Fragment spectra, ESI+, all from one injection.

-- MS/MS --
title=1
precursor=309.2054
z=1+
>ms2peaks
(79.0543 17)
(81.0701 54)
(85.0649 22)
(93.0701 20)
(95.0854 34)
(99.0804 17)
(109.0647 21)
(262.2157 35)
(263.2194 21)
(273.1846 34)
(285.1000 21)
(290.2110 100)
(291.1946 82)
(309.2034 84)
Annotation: Peaks explained: 291.1946 C18H27O3+, 273.1846 C18H25O2+, 109.0647 C7H9O+, 95.0854 C7H11+, 85.0649 C5H9O+, 81.0701 C6H9+. Ion formula probably C18H29O4+. Confidence 0.76. tR 263 s.

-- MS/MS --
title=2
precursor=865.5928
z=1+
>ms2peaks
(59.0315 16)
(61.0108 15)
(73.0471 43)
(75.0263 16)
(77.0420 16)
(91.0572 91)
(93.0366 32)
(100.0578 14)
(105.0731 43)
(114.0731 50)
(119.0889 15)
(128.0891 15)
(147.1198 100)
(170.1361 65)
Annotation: Unassigned. tR 616 s.

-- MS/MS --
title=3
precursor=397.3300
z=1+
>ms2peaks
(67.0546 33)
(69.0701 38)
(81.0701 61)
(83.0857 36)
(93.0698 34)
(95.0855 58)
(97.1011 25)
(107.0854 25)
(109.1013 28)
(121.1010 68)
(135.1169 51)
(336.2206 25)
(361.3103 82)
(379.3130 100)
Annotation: The ion is C24H45O4+. Class: Fatty Acyls. Confidence 0.99. tR 437 s.

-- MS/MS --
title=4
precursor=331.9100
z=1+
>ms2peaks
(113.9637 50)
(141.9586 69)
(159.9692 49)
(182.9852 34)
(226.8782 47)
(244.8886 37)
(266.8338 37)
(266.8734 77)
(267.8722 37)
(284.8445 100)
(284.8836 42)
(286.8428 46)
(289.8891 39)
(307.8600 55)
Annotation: Likely inorganic or metal-containing ion. Confidence 0.65. tR 712 s.

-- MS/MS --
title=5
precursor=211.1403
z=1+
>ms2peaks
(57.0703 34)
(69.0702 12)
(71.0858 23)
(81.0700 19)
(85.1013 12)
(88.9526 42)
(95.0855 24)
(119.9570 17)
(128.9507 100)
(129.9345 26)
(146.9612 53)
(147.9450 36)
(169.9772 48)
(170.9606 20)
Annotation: By mass alone: 85.1013 C6H13+, 71.0858 C5H11+, 69.0702 C5H9+, 57.0703 C4H9+. tR 414 s.

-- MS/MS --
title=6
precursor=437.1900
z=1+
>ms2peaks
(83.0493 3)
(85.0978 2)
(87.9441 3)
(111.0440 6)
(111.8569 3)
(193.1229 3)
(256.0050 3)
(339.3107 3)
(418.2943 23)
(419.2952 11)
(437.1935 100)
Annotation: By mass alone: 111.0440 C6H7O2+, 83.0493 C5H7O+. tR 322 s.

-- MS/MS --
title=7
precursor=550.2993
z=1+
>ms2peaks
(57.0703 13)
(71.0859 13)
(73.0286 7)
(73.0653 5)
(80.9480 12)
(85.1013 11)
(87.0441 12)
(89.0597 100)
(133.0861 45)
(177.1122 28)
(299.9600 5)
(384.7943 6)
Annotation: Candidate ion formulas, none certain: C29H44NO9+ (score 0.27, explains 83%); C27H45NNaO9+ (score 0.08, explains 83%). By mass alone: 133.0861 C6H13O3+, 89.0597 C4H9O2+, 87.0441 C4H7O2+, 71.0859 C5H11+, 57.0703 C4H9+. Possible markers: 133.0861 (polyethylene glycol unit), 89.0597 (polyethylene glycol unit). tR 535 s.

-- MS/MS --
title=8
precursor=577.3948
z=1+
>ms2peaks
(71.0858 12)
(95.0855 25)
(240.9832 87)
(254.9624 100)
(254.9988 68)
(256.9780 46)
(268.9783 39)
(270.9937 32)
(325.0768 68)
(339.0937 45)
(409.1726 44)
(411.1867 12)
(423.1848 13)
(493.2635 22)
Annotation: By mass alone: 95.0855 C7H11+, 71.0858 C5H11+. tR 612 s.

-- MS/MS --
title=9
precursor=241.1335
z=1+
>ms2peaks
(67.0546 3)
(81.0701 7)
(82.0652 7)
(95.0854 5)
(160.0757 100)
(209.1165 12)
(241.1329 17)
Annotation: Candidate ion formulas, none certain: C15H17N2O+ (score 0.58, explains 81%). Top candidate: [M+H]+ of C15H16N2O. Assuming C15H17N2O+: main product ions: 160.0757 C10H10NO+, 95.0854 C7H11+, 82.0652 C5H8N+, 81.0701 C6H9+. tR 277 s.

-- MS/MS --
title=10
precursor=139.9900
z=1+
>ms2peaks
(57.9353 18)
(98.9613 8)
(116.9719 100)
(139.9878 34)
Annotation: Likely inorganic or metal-containing ion. Confidence 0.80. tR 652 s.

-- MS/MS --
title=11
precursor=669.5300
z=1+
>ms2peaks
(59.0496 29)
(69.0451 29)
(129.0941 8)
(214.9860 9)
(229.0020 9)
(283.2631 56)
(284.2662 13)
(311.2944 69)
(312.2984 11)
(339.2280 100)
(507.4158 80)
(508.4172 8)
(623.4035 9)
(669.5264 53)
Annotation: By mass alone: 69.0451 C3H5N2+, 59.0496 C3H7O+. tR 701 s.

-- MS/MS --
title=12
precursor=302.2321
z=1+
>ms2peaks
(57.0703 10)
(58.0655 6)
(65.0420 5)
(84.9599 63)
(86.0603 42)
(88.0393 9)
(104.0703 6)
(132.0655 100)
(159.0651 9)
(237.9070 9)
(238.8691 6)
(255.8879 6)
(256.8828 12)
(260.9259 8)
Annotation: Ion formula probably C16H32NO4+. This scan alone may not settle the call. Confidence 0.78. tR 271 s.

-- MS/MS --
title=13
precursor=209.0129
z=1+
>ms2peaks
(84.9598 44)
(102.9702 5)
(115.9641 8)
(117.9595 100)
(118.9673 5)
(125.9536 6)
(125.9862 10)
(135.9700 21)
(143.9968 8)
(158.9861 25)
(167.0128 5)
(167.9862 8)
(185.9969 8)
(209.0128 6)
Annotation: Likely inorganic or metal-containing ion. Confidence 0.80. tR 711 s.

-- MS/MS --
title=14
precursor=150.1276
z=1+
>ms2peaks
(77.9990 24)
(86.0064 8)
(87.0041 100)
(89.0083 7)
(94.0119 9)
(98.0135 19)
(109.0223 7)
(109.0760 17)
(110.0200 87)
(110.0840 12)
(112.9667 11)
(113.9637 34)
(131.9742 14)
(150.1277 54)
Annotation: Ion formula probably C10H16N+. This spectrum alone may not be enough to confirm it. Much of the strong signal is not assigned to this ion. tR 519 s.

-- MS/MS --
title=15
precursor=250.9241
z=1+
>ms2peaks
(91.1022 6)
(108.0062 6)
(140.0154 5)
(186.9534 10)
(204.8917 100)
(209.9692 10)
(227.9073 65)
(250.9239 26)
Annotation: Likely inorganic or metal-containing ion. Confidence 0.80. tR 628 s.

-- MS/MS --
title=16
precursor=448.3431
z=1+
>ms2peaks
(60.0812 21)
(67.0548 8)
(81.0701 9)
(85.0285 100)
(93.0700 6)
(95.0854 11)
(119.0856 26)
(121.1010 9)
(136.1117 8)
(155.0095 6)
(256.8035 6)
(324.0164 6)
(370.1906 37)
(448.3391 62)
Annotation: By mass alone: 119.0856 C9H11+, 95.0854 C7H11+, 85.0285 C4H5O2+, 81.0701 C6H9+, 60.0812 C3H10N+. Possible markers: 85.0285 (the acylcarnitine marker). tR 391 s.

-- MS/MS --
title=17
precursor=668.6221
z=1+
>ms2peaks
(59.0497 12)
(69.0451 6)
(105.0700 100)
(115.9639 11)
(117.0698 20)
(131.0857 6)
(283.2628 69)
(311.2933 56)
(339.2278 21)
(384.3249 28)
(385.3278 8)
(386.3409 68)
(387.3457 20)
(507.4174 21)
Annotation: By mass alone: 131.0857 C10H11+, 117.0698 C9H9+, 105.0700 C8H9+, 69.0451 C3H5N2+, 59.0497 C3H7O+. tR 609 s.

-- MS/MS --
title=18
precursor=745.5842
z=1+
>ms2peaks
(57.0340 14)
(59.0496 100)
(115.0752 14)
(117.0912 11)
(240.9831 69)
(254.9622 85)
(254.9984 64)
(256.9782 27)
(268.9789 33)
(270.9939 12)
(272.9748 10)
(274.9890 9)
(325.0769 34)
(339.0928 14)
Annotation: By mass alone: 117.0912 C6H13O2+, 59.0496 C3H7O+, 57.0340 C3H5O+. tR 575 s.

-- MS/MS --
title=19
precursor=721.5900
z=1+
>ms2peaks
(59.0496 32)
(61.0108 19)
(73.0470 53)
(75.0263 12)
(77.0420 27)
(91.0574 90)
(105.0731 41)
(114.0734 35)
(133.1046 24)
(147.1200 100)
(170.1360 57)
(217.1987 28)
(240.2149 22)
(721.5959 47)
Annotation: By mass alone: 59.0496 C3H7O+. tR 631 s.

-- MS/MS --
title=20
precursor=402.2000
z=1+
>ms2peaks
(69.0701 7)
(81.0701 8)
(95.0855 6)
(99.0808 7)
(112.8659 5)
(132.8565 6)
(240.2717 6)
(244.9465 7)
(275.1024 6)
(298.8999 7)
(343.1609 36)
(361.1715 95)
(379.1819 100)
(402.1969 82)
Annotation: By mass alone: 99.0808 C6H11O+, 95.0855 C7H11+, 81.0701 C6H9+, 69.0701 C5H9+. tR 425 s.

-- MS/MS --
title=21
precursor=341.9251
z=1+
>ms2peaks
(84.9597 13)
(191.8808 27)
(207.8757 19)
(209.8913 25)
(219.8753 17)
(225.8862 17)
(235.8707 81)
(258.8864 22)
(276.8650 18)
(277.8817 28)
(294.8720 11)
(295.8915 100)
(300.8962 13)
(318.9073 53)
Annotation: Likely inorganic or metal-containing ion. Confidence 0.80. tR 716 s.

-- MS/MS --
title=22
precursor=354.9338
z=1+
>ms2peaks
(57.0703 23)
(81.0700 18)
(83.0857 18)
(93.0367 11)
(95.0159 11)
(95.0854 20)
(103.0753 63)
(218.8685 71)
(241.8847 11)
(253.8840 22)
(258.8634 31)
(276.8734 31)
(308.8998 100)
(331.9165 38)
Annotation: Likely inorganic or metal-containing ion. Confidence 0.80. tR 519 s.

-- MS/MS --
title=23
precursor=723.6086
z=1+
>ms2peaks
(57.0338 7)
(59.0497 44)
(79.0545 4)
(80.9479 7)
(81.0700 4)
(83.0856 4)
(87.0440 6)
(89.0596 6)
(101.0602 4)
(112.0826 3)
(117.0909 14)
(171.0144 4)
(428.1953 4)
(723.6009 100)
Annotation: Candidate ion formulas, none certain: C51H79O2+ (score 0.34, explains 69%). By mass alone: 117.0909 C6H13O2+, 89.0596 C4H9O2+, 87.0440 C4H7O2+, 59.0497 C3H7O+, 57.0338 C3H5O+. tR 534 s.

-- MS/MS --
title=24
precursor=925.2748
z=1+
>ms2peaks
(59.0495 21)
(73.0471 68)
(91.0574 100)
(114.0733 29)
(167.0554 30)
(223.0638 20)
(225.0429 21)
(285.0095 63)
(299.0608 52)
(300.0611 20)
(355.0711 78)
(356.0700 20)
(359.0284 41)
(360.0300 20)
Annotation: Likely siloxane background ion. Confidence 0.95. tR 617 s.

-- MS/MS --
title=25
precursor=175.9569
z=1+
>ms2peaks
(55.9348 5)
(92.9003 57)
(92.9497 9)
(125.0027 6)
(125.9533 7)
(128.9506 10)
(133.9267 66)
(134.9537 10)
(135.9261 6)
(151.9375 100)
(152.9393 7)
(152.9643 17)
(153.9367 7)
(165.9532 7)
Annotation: Likely inorganic or metal-containing ion. Confidence 0.80. tR 723 s.

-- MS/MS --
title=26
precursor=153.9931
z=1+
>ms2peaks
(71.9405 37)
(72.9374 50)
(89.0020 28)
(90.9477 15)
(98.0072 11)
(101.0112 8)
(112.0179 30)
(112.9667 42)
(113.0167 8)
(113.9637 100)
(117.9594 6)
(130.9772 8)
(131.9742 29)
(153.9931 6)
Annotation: Likely inorganic or metal-containing ion. Confidence 0.80. tR 513 s.

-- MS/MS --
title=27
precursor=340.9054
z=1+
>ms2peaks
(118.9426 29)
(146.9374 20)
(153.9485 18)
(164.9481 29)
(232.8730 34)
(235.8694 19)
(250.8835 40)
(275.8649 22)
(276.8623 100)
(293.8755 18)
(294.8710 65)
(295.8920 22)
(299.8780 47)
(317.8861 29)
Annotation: Likely inorganic or metal-containing ion. Confidence 0.80. tR 712 s.

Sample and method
Source: Mus musculus
Acquired on: Q Exactive
Study design: Mouse serum metabolomics comparing sleep-deprived mice with controls. Serum was collected at necropsy and analysed by untargeted LC-MS/MS in positive mode.
Run details: extract: methanol-water (4:1); method: C18 reverse phase, positive mode, Q Exactive; strain: C57BL/6N; material: serum; treatment: sleep deprivation
Data set: ONR Primary - plasma
